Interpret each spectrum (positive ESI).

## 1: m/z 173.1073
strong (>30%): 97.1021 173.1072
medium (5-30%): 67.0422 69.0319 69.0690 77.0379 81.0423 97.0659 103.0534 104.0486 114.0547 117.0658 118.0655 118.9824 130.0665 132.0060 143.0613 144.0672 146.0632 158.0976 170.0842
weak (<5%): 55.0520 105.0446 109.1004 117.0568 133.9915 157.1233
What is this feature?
Ion formula probably C11H13N2+. Retention 11.1 min.

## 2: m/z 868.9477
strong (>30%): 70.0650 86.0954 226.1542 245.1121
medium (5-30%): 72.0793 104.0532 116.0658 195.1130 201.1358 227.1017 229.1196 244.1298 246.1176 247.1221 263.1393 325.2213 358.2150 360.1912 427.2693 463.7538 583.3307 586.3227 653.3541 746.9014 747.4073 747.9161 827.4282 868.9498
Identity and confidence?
Fragments with one fitting formula: 70.0650 C4H8N+. Often a marker: 70.0650 (proline immonium); isomers are possible. No confident formula. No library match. Retention 11.1 min.

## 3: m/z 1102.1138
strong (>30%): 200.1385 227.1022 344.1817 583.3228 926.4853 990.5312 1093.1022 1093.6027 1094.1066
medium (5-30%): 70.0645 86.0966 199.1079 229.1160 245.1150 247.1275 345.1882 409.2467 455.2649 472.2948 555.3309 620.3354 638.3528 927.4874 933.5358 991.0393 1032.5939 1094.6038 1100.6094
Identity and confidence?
Fragments with one fitting formula: 86.0966 C5H12N+, 70.0645 C4H8N+. Often a marker: 86.0966 (leucine or isoleucine immonium), 70.0645 (proline immonium); isomers are possible. No confident formula. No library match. Retention 11.2 min.

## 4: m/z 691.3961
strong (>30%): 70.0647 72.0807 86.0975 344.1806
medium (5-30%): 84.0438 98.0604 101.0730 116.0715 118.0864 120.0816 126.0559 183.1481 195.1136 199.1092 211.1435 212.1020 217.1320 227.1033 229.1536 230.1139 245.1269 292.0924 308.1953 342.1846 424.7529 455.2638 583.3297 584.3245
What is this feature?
Fragments with one fitting formula: 126.0559 C6H8NO2+, 120.0816 C8H10N+, 118.0864 C5H12NO2+, 116.0715 C5H10NO2+, 98.0604 C5H8NO+, 84.0438 C4H6NO+, 72.0807 C4H10N+, 70.0647 C4H8N+. Often a marker: 120.0816 (phenylalanine immonium), 70.0647 (proline immonium); isomers are possible. No confident formula. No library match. Retention 11.2 min.

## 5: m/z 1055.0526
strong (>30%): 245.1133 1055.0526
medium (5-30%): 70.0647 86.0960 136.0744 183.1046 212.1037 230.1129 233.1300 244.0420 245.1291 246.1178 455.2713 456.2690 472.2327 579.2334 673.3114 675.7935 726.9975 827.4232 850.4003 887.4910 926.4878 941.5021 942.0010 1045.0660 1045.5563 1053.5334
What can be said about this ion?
Fragments with one fitting formula: 86.0960 C5H12N+, 70.0647 C4H8N+. Often a marker: 86.0960 (leucine or isoleucine immonium), 70.0647 (proline immonium); isomers are possible. No confident formula. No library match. Retention 11.1 min.

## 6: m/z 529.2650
strong (>30%): 70.0646 [C4H8N+] 130.0655 [C9H8N+] 227.1176 [C14H15N2O+] 255.1131 [C15H15N2O2+] 283.1076 [C16H15N2O3+]
medium (5-30%): 131.0678 158.0600 [C10H8NO+] 228.1217 229.1551 [C11H21N2O3+] 256.1154
weak (<5%): 71.0674 84.0850 86.0953 110.0725 116.0708 128.0502 136.0756 159.0634 199.1207 209.1073 [C14H13N2+] 210.1104 229.1217 230.1581 234.1423 281.0876 284.1129 380.1611 393.1844
What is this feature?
Ion formula probably C27H37N4O7+. Another ion of the same compound would help confirm this. Estimated probability 0.90. Retention 11.0 min.

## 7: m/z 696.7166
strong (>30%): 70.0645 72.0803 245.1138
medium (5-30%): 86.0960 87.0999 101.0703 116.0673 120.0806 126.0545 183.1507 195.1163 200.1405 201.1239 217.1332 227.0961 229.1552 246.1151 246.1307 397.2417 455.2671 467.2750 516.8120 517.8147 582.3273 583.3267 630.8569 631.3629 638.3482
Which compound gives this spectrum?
Fragments with one fitting formula: 120.0806 C8H10N+, 101.0703 C4H9N2O+, 86.0960 C5H12N+, 72.0803 C4H10N+, 70.0645 C4H8N+. Often a marker: 86.0960 (leucine or isoleucine immonium), 70.0645 (proline immonium); isomers are possible. No confident formula. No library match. Retention 11.1 min.

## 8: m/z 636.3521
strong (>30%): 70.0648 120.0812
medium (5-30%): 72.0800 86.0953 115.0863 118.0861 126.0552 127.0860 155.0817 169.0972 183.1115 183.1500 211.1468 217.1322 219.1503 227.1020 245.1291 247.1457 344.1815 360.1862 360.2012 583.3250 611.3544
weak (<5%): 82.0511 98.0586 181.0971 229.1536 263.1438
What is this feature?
Fragments with one fitting formula: 155.0817 C7H11N2O2+, 126.0552 C6H8NO2+, 120.0812 C8H10N+, 118.0861 C5H12NO2+, 115.0863 C5H11N2O+, 70.0648 C4H8N+. Often a marker: 120.0812 (phenylalanine immonium), 70.0648 (proline immonium); isomers are possible. No confident formula. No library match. Retention 11.0 min.

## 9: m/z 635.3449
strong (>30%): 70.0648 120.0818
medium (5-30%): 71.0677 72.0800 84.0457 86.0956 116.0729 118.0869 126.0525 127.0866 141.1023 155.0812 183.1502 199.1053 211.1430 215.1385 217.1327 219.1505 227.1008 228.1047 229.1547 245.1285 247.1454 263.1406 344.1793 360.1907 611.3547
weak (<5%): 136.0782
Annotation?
Fragments with one fitting formula: 120.0818 C8H10N+, 118.0869 C5H12NO2+, 70.0648 C4H8N+. Often a marker: 120.0818 (phenylalanine immonium), 70.0648 (proline immonium); isomers are possible. No confident formula. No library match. Retention 11.0 min.

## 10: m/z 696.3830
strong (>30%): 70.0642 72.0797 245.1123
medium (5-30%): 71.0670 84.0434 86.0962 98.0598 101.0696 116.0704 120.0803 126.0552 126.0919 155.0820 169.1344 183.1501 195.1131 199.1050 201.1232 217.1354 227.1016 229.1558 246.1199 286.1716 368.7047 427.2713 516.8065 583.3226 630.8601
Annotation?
Fragments with one fitting formula: 169.1344 C9H17N2O+, 155.0820 C7H11N2O2+, 126.0919 C7H12NO+, 126.0552 C6H8NO2+, 120.0803 C8H10N+, 116.0704 C5H10NO2+, 86.0962 C5H12N+. Often a marker: 120.0803 (phenylalanine immonium), 86.0962 (leucine or isoleucine immonium); isomers are possible. No confident formula. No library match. Retention 11.1 min.

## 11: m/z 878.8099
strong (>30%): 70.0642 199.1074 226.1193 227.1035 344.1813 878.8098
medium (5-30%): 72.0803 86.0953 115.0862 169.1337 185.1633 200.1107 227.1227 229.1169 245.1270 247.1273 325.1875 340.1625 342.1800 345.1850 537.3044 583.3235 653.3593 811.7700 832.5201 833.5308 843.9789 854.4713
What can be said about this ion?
Fragments with one fitting formula: 115.0862 C5H11N2O+, 72.0803 C4H10N+. No confident formula. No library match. Retention 11.2 min.

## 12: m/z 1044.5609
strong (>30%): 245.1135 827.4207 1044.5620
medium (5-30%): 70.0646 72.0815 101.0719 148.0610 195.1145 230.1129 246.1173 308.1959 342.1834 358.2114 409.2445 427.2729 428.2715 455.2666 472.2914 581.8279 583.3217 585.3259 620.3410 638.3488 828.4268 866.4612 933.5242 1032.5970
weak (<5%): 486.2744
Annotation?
Fragments with one fitting formula: 101.0719 C4H9N2O+, 72.0815 C4H10N+, 70.0646 C4H8N+. No confident formula. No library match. Retention 11.1 min.

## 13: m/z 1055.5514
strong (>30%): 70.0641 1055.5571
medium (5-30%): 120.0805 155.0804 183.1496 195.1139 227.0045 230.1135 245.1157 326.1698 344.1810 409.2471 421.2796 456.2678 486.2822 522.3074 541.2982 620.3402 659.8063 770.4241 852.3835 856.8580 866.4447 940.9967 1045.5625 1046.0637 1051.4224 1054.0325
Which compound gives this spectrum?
Fragments with one fitting formula: 120.0805 C8H10N+. Often a marker: 120.0805 (phenylalanine immonium); isomers are possible. No confident formula. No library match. Retention 11.1 min.

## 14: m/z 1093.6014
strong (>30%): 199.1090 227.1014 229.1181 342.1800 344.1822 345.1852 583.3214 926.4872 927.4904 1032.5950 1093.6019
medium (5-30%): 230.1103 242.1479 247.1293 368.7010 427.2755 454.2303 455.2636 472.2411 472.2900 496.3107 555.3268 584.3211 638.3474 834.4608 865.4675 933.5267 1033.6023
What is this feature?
No confident formula. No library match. Retention 11.1 min.

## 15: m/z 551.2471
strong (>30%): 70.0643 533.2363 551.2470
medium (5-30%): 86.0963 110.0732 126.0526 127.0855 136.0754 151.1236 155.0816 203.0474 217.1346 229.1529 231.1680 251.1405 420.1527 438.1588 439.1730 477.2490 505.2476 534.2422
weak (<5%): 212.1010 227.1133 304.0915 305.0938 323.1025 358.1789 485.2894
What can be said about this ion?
Precursor loses H2O to 533.2363, C2H2O3 to 477.2490. Fragments with one fitting formula: 151.1236 C9H15N2+, 86.0963 C5H12N+. Often a marker: 86.0963 (leucine or isoleucine immonium); isomers are possible. No confident formula. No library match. Retention 11.0 min.

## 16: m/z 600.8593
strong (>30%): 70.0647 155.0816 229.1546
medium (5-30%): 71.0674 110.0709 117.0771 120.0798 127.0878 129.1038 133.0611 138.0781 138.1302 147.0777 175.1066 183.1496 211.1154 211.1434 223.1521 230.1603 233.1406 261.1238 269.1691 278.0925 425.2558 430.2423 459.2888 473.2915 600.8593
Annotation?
Fragments with one fitting formula: 110.0709 C5H8N3+, 70.0647 C4H8N+. Often a marker: 110.0709 (histidine immonium), 70.0647 (proline immonium); isomers are possible. No confident formula. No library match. Retention 11.0 min.

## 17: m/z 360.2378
strong (>30%): 126.0545 [C6H8NO2+] 144.0654 [C6H10NO3+]
medium (5-30%): 55.0538 [C4H7+] 56.0490 [C3H6N+] 68.0494 [C4H6N+] 69.0693 [C5H9+] 70.0640 74.0225 83.0857 [C6H11+] 86.0961 [C5H12N+] 96.0427 97.0996 100.0398 [C4H6NO2+] 109.1003 122.0245 [C6H4NO2+] 127.0448 152.0694 157.0764 163.1583 170.0479 183.1155 202.9267 207.0932 219.1303 276.1979 282.1787 294.2084 350.1399
Annotation?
Ion C18H34NO6+, likely [M+H]+ of C18H33NO6; structure open. Estimated probability 0.76. Retention 11.1 min.

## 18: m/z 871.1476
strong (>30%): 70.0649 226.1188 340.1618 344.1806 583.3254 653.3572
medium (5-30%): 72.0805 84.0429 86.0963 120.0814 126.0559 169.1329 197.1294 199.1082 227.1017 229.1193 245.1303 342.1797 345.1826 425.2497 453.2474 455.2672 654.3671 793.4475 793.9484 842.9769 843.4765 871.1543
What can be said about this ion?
Fragments with one fitting formula: 126.0559 C6H8NO2+, 120.0814 C8H10N+, 86.0963 C5H12N+, 72.0805 C4H10N+, 70.0649 C4H8N+. Often a marker: 120.0814 (phenylalanine immonium), 86.0963 (leucine or isoleucine immonium), 70.0649 (proline immonium); isomers are possible. No confident formula. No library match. Retention 11.2 min.

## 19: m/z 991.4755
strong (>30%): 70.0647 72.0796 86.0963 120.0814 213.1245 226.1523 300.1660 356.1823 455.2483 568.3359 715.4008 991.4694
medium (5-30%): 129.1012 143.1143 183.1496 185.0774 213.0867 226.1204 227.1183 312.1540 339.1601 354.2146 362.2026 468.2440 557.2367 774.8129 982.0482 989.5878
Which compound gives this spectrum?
Fragments with one fitting formula: 120.0814 C8H10N+, 86.0963 C5H12N+, 70.0647 C4H8N+. Often a marker: 120.0814 (phenylalanine immonium), 86.0963 (leucine or isoleucine immonium), 70.0647 (proline immonium); isomers are possible. No confident formula. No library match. Retention 11.1 min.

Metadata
Sample origin: Pseudomonas aeruginosa
Acquired on: timsTOF Pro
Preparation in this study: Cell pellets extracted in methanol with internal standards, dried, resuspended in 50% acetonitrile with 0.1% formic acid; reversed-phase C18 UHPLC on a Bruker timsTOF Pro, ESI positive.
Material: bacterial cell pellet
Medium: LB medium
Strain: isolate F2224
Time: grown to OD600 about 2
Extract: methanol
Method: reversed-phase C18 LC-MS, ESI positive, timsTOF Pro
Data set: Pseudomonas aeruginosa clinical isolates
